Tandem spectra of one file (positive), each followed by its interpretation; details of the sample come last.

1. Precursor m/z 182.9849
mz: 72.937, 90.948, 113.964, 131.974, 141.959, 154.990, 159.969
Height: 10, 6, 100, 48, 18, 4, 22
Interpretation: Reads as inorganic or metal-containing ion. Retention 6.8 min.

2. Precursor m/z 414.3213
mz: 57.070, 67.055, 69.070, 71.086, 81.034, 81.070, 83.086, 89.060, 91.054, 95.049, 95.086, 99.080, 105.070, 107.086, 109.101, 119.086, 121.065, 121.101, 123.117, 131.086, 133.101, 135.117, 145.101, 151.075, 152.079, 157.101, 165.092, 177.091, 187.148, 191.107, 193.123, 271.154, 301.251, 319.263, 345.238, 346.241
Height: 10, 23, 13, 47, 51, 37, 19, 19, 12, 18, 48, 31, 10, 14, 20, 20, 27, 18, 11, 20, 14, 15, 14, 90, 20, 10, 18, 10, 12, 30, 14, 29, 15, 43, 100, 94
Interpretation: Likely formula C23H40O5 ([M+NH4]+, ion C23H44NO5+). This scan alone may not settle the call. Retention 6.9 min.
Assigned peaks: 57.070 C4H9+; 67.055 C5H7+; 69.070 C5H9+; 71.086 C5H11+; 81.034 C5H5O+; 81.070 C6H9+; 83.086 C6H11+; 91.054 C7H7+; 95.049 C6H7O+; 95.086 C7H11+; 99.080 C6H11O+; 105.070 C8H9+; 107.086 C8H11+; 109.101 C8H13+; 119.086 C9H11+; 121.065 C8H9O+; 121.101 C9H13+; 123.117 C9H15+; 131.086 C10H11+; 133.101 C10H13+; 135.117 C10H15+; 145.101 C11H13+; 151.075 C9H11O2+; 157.101 C12H13+; 165.092 C10H13O2+; 177.091 C11H13O2+; 187.148 C14H19+; 191.107 C12H15O2+; 193.123 C12H17O2+; 271.154 C14H23O5+ loss of C9H21N; 301.251 C21H33O+ loss of C2H11NO4; 319.263 C21H35O2+ loss of C2H9NO3
Candidates for C23H40O5 [M+NH4]+, with the chance of each: CCCCCCC(C)(C)c1ccc(OCCOCCOCCOCCO)cc1: 0.28; nonoxynol 4, CCCCCCCCCc1ccc(OCCOCCOCCOCCO)cc1: 0.15; not listed: 0.57

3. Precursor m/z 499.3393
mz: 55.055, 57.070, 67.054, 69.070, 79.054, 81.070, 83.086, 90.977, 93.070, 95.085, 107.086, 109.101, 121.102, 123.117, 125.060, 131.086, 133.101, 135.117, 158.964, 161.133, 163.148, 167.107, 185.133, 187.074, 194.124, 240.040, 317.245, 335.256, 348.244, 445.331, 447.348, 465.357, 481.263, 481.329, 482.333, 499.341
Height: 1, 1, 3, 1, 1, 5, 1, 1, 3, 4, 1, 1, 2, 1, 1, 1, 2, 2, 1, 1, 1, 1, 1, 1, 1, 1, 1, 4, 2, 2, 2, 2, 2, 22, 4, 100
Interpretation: Ion formula probably C29H48NaO5+. Retention 6.9 min.
Assigned peaks: 55.055 C4H7+; 57.070 C4H9+; 67.054 C5H7+; 69.070 C5H9+; 79.054 C6H7+; 81.070 C6H9+; 83.086 C6H11+; 93.070 C7H9+; 95.085 C7H11+; 107.086 C8H11+; 109.101 C8H13+; 121.102 C9H13+; 123.117 C9H15+; 125.060 C7H9O2+; 131.086 C10H11+; 133.101 C10H13+; 135.117 C10H15+; 161.133 C12H17+; 163.148 C12H19+; 167.107 C10H15O2+; 185.133 C14H17+; 187.074 C10H12NaO2+; 317.245 C19H34NaO2+ loss of C10H14O3; 447.348 C28H47O4+ loss of CHNaO; 481.329 C29H46NaO4+ loss of H2O; 499.341 precursor

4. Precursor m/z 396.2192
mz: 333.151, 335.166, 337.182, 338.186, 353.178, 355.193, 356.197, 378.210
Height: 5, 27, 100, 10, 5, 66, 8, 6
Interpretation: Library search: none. Formula candidates: C21H34NO4S+ 0.90. Top candidate: [M+H]+ of C21H33NO4S. Under C21H34NO4S+: fragment formulas: 378.210 C21H32NO3S+, 355.193 C19H31O4S+, 353.178 C19H29O4S+, 337.182 C19H29O3S+, 335.166 C19H27O3S+, 333.151 C19H25O3S+. Retention 6.9 min.

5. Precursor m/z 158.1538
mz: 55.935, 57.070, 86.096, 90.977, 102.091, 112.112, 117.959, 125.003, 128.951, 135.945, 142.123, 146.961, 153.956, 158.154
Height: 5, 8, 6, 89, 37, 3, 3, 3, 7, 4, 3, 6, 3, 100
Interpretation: Likely formula C9H19NO ([M+H]+, ion C9H20NO+). Retention 6.9 min.

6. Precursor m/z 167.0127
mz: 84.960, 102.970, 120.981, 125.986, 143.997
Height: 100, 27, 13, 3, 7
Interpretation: Reads as inorganic or metal-containing ion. Retention 6.9 min.

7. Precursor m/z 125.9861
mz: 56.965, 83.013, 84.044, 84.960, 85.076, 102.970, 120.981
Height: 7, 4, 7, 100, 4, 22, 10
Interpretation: Likely calcium adduct ion: CaC3H4NO2+. Retention 6.9 min.

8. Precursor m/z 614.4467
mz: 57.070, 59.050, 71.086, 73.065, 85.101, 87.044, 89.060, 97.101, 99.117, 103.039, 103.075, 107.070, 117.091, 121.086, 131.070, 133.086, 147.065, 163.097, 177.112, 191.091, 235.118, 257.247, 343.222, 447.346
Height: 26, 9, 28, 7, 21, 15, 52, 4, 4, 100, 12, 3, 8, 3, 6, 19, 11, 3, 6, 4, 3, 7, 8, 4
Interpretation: [M+NH4]+ of C30H60O11; probably CCCCCCCCCCCCOCCOCCOCCOCCOCCOCCOCCOCCOCC(=O)O or a near isomer. Class: Carboxylic acids and derivatives. Retention 7.0 min.
Assigned peaks: 57.070 C4H9+; 59.050 C3H7O+; 71.086 C5H11+; 73.065 C4H9O+; 85.101 C6H13+; 87.044 C4H7O2+; 89.060 C4H9O2+; 103.039 C4H7O3+; 103.075 C5H11O2+; 117.091 C6H13O2+; 131.070 C6H11O3+; 133.086 C6H13O3+; 147.065 C6H11O4+; 177.112 C8H17O4+; 257.247 C16H33O2+
Candidates for C30H60O11 [M+NH4]+, with the chance of each: CCCCCCCCCCCCOCCOCCOCCOCCOCCOCCOCCOCCOCC(=O)O: 0.73; not listed: 0.27

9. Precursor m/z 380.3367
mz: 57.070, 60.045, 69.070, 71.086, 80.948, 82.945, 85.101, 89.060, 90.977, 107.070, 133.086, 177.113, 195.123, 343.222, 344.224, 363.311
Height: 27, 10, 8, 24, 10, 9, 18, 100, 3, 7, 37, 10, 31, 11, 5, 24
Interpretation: [M+NH4]+ of C20H42O5; probably 3,6,9,12-Tetraoxatetracosan-1-ol, CCCCCCCCCCCCOCCOCCOCCOCCO or a near isomer. Class: Organooxygen compounds. Retention 7.0 min.
Assigned peaks: 57.070 C4H9+; 69.070 C5H9+; 71.086 C5H11+; 85.101 C6H13+; 107.070 C4H11O3+; 195.123 C8H19O5+ loss of C12H27N; 363.311 C20H43O5+ loss of NH3
Candidates for C20H42O5 [M+NH4]+, with the chance of each: 3,6,9,12-Tetraoxatetracosan-1-ol, CCCCCCCCCCCCOCCOCCOCCOCCO: 0.78; 2-[2-[2-[2-(5-methylundecoxy)ethoxy]ethoxy]ethoxy]ethanol, CCCCCCC(C)CCCCOCCOCCOCCOCCO: 0.05; not listed: 0.17

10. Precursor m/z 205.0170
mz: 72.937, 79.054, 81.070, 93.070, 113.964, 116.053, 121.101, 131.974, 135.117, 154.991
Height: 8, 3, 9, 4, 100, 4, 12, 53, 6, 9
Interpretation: Likely iron adduct ion: FeC7H9N4+. Retention 7.0 min.

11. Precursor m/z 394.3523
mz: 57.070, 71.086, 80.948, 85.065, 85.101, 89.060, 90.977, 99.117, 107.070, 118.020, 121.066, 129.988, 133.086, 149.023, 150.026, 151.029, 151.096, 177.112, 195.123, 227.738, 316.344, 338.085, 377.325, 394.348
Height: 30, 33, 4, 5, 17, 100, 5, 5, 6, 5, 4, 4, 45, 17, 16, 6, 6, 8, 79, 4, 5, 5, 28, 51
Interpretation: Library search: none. Formula: undetermined. Precursor loses NH3 to 377.325. Small ions: 107.070 C4H11O3+, 89.060 C4H9O2+, 85.101 C6H13+, 85.065 C5H9O+, 71.086 C5H11+, 57.070 C4H9+. Retention 7.2 min.

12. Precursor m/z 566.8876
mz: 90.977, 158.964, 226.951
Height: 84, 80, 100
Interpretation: Reads as inorganic or metal-containing ion. Retention 7.2 min.

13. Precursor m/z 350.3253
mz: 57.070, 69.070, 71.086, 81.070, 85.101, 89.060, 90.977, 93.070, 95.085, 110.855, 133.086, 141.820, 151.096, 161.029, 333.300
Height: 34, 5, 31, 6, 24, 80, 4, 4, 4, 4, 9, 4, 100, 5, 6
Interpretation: [M+NH4]+ of C19H40O4; a weak lead is 2-[2-(2-tridecoxyethoxy)ethoxy]ethanol, CCCCCCCCCCCCCOCCOCCOCCO or something close to it. Class: Organooxygen compounds. Retention 7.2 min.
Assigned peaks: 57.070 C4H9+; 69.070 C5H9+; 71.086 C5H11+; 81.070 C6H9+; 85.101 C6H13+; 95.085 C7H11+; 151.096 C6H15O4+ loss of C13H29N; 333.300 C19H41O4+ loss of NH3
Candidates for C19H40O4 [M+NH4]+, with the chance of each: 2-[2-(2-tridecoxyethoxy)ethoxy]ethanol, CCCCCCCCCCCCCOCCOCCOCCO: 0.58; 2-[2-[2-(11-methyldodecoxy)ethoxy]ethoxy]ethanol, CC(C)CCCCCCCCCCOCCOCCOCCO: 0.07; not listed: 0.35

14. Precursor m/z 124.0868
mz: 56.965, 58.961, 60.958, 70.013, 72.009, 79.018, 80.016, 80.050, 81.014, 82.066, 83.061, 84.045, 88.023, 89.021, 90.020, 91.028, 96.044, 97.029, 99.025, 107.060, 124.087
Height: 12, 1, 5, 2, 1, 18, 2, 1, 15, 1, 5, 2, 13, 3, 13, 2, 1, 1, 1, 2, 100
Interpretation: Ion formula probably C6H10N3+. Retention 7.2 min.

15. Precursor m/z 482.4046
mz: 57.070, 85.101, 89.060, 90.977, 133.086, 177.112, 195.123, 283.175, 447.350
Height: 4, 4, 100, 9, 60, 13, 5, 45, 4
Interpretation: Likely formula C25H52O7 ([M+NH4]+, ion C25H56NO7+). Class: Organooxygen compounds. Retention 7.3 min.
Assigned peaks: 57.070 C4H9+; 85.101 C6H13+; 195.123 C8H19O5+; 283.175 C12H27O7+ loss of C13H29N
Candidates for C25H52O7 [M+NH4]+, with the chance of each: CCCCCCCCCCCCCOCCOCCOCCOCCOCCOCCO: 0.27; CCCCCCCCCCCC(C)OCCOCCOCCOCCOCCOCCO (in silico): 0.08; not listed: 0.65

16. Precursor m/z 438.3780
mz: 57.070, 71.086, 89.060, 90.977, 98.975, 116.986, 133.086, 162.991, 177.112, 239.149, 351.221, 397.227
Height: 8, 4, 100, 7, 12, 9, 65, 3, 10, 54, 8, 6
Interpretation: Likely formula C23H48O6 ([M+NH4]+, ion C23H52NO6+). Class: Organooxygen compounds. Retention 7.3 min.
Assigned peaks: 57.070 C4H9+; 239.149 C10H23O6+ loss of C13H29N
Candidates for C23H48O6 [M+NH4]+, with the chance of each: 2-[2-[2-[2-(2-tridecoxyethoxy)ethoxy]ethoxy]ethoxy]ethanol, CCCCCCCCCCCCCOCCOCCOCCOCCOCCO: 0.13; CCCCCCCCCCCC(C)OCCOCCOCCOCCOCCO (in silico): 0.08; CCCCCCCC(CCCCC)OCCOCCOCCOCCOCCO: 0.03; not listed: 0.76

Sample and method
Species: Homo sapiens
Mass spectrometer: Q Exactive
Study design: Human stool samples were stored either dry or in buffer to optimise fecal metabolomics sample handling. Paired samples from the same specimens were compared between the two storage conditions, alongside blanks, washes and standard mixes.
Material: stool
Method: C18 RP UHPLC positive, Q Exactive
Treatment: stored dry (no buffer)
Study: Neurogerm Core buffer-stored samples.
